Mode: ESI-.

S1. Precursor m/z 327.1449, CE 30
59.0139,100 (C2H3O2-)
107.0699,34
161.8010,40
Result: Tentative composition C16H23O7-. A better scan would help confirm this. Estimated probability 0.88. The spectrum may be mixed. Elutes at 1709 s.

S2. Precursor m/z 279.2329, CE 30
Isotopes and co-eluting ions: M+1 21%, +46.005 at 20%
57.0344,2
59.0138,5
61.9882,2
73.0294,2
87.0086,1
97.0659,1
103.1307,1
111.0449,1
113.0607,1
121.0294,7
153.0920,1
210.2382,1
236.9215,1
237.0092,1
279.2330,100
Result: The ion is C18H31O2-. Elutes at 1711 s.

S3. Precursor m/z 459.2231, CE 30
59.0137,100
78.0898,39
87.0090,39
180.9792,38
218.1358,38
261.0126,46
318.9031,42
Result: Tentative composition C22H35O10-. A better scan would help confirm this. Some main peaks are unassigned, so the spectrum may be mixed. The spectrum may be mixed. Elutes at 1710 s.

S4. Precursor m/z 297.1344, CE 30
87.0089,58 (C3H3O3-)
121.0302,100 (C7H5O2- (C8H16O4 lost))
Result: Tentative composition C15H21O6-. Estimated probability 0.66. The spectrum may be mixed. Elutes at 1711 s.

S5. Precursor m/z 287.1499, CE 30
59.0137,100 (C2H3O2-)
59.9474,17
87.0088,18 (C3H3O3-)
265.0926,16
Result: C14H23O6-; most likely C14H24O6 as [M-H]-. No structure assigned. Estimated probability 0.74. The spectrum may be mixed. Elutes at 1709 s.

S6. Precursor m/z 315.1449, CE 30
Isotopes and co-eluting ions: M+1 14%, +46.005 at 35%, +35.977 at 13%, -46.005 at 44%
59.0138,100 (C2H3O2-)
87.0088,16 (C3H3O3-)
95.8902,16
315.1411,17
Result: Tentative composition C15H23O7-. A better scan would help confirm this. Estimated probability 0.83. Elutes at 1711 s.

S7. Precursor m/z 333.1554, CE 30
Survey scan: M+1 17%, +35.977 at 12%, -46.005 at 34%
59.0139,100 (C2H3O2-)
87.0089,57 (C3H3O3-)
113.0612,37 (C6H9O2-)
114.8679,27
128.8979,31
146.8497,27
271.0289,30
333.1543,38 (C15H25O8- precursor)
Result: Tentative composition C15H25O8-. Estimated probability 0.81. Elutes at 1709 s.

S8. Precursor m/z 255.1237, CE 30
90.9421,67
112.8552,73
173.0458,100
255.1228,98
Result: Tentative composition C13H19O5-. A better scan would help confirm this. The spectrum may be mixed. Elutes at 1710 s.

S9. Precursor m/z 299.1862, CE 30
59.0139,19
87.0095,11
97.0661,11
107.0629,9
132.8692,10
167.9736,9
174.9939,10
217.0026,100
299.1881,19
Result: Tentative composition C16H27O5-. This ion alone may not settle the call. Some main peaks are unassigned, so the spectrum may be mixed. The spectrum may be mixed. Elutes at 1710 s.

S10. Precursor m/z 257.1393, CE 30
57.0345,32 (C3H5O-)
87.0089,40 (C3H3O3- (C10H18O2 lost))
87.0456,36 (C4H7O2- (C9H14O3 lost))
121.0332,22
137.0608,34 (C8H9O2- (C5H12O3 lost))
202.0482,27
213.0735,27
213.1489,25 (C12H21O3- (CO2 lost))
257.1393,100 (C13H21O5- precursor)
Result: Tentative composition C13H21O5-. Estimated probability 0.79. The spectrum may be mixed. Elutes at 1709 s.
Chance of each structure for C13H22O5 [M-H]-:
- 5-(6,7-dihydroxy-6-methyloctyl)-5-hydroxyfuran-2-one, CC(O)C(C)(O)CCCCCC1(O)C=CC(=O)O1: 8%
- 2-(6,7-dihydroxy-6-methyloctyl)-3-hydroxy-2H-furan-5-one, CC(O)C(C)(O)CCCCCC1OC(=O)C=C1O: 3%
- other: 89%

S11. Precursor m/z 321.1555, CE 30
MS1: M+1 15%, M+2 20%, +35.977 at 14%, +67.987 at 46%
59.0139,100 (C2H3O2-)
90.1126,34
97.0665,39 (C6H9O-)
130.8590,32
253.0439,31
307.9893,36
Result: Tentative composition C14H25O8-. Estimated probability 0.65. Elutes at 1709 s.

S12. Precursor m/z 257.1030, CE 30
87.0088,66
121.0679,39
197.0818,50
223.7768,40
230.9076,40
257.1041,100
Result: Tentative composition C12H17O6-. The spectrum may be mixed. Elutes at 1711 s.

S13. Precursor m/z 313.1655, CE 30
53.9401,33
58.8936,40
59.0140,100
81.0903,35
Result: The ion is C16H25O6-. A better scan would help confirm this. The spectrum may be mixed. Elutes at 1709 s.

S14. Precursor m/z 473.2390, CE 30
59.0139,100 (C2H3O2-)
61.9883,39
87.0087,36 (C3H3O3-)
451.0150,33
Result: Tentative composition C23H37O10-. A better scan would help confirm this. Estimated probability 0.83. The spectrum may be mixed. Elutes at 1711 s.

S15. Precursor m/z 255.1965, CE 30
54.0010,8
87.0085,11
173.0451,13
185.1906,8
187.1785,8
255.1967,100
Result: Tentative composition C15H27O3-. A better scan would help confirm this. The spectrum may be mixed. Elutes at 1711 s.

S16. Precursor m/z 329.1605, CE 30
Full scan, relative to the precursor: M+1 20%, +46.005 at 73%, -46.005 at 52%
59.0139,88 (C2H3O2-)
87.0087,73 (C3H3O3-)
143.0703,30
329.1604,100 (C16H25O7- precursor)
Result: The ion is C16H25O7-. A better scan would help confirm this. Estimated probability 0.96. Elutes at 1711 s.

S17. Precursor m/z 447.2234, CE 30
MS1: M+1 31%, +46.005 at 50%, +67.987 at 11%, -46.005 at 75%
59.0138,100 (C2H3O2-)
87.0088,48 (C3H3O3-)
101.8986,40
353.3148,35
Result: Tentative composition C21H35O10-. Estimated probability 0.73. Elutes at 1709 s.

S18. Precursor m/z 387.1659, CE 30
59.0139,100 (C2H3O2-)
137.0255,22
141.0172,52
143.0714,34 (C7H11O3-)
Result: Tentative composition C18H27O9-. Estimated probability 0.72. The spectrum may be mixed. Elutes at 1710 s.

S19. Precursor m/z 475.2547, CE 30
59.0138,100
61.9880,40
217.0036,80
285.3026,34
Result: Tentative composition C23H39O10-. This ion alone may not settle the call. Some main peaks are unassigned, so the spectrum may be mixed. The spectrum may be mixed. Elutes at 1710 s.

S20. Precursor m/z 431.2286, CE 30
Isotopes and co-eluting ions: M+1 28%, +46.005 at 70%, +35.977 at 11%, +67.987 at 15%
59.0139,100 (C2H3O2-)
87.0083,44 (C3H3O3-)
362.2941,34
387.9321,39
Result: The ion is C21H35O9-. A better scan would help confirm this. Estimated probability 0.98. Elutes at 1710 s.

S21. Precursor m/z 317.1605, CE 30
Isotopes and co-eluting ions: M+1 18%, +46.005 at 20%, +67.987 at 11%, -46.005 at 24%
57.0347,18 (C3H5O-)
59.0138,100 (C2H3O2-)
87.0091,17 (C3H3O3-)
99.0454,33 (C5H7O2-)
234.9763,26
235.9734,24
257.1050,14
257.1399,12 (C13H21O5- (C2H4O2 lost))
317.1600,19 (C15H25O7- precursor)
Result: Tentative composition C15H25O7-. Estimated probability 0.84. Elutes at 1709 s.

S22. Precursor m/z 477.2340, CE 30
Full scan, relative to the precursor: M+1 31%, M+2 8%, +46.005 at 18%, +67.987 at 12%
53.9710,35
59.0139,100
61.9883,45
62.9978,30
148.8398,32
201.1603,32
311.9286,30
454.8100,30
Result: Tentative composition C22H37O11-. A better scan would help confirm this. Some main peaks are unassigned, so the spectrum may be mixed. Elutes at 1710 s.

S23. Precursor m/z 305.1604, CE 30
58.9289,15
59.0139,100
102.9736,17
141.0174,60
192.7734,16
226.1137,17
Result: Tentative composition C14H25O7-. A better scan would help confirm this. Some main peaks are unassigned, so the spectrum may be mixed. The spectrum may be mixed. Elutes at 1709 s.

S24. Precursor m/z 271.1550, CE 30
59.0141,53 (C2H3O2-)
87.0089,100 (C3H3O3- (C11H20O2 lost))
97.0658,79 (C6H9O- (C8H14O4 lost))
97.0731,61
98.9937,56
Result: Tentative composition C14H23O5-. Estimated probability 0.77. The spectrum may be mixed. Elutes at 1709 s.

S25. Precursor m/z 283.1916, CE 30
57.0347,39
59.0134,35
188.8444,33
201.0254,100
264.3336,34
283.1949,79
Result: Tentative composition C16H27O4-. A better scan would help confirm this. The spectrum may be mixed. Elutes at 1710 s.

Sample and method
Sample origin: Caenorhabditis elegans
Acquired on: Thermo Orbitrap ID-X Tribrid
Study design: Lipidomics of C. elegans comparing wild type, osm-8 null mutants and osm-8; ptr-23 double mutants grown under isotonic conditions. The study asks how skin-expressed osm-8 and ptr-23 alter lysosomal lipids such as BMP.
Time: day 1 adult
Genotype: wild type
Method: negative mode lipidomics, C18
Medium: NGM plates with OP50, 51 mM NaCl
Material: whole worms (day 1 adults)
Study: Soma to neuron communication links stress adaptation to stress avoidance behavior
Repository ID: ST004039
